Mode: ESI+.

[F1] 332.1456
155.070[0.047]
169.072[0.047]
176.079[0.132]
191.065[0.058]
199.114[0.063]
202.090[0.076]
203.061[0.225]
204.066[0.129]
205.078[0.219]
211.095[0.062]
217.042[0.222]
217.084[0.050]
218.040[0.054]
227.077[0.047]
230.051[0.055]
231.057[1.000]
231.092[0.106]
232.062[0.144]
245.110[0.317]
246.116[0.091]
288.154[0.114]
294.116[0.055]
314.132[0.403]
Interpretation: Best ion formula, uncertain: C17H19FN3O3+. A better scan would help confirm this. Retention time: 3.9 min.
Annotated peaks: 155.070: C8H11O3+ | 204.066: C11H10NO3+ | 205.078: C11H10FN2O+ | 217.084: C13H13O3+ | 231.057: C12H8FN2O2+

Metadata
Species: Homo sapiens
Mass spectrometer: maXis
Preparation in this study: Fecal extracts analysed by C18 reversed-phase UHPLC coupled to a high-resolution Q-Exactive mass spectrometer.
Clinical group: Crohn's disease
Material: feces
Project: IBD Severity Part 2 Human Samples
Tags: Human, IBD, Fecal, Serum
Accession: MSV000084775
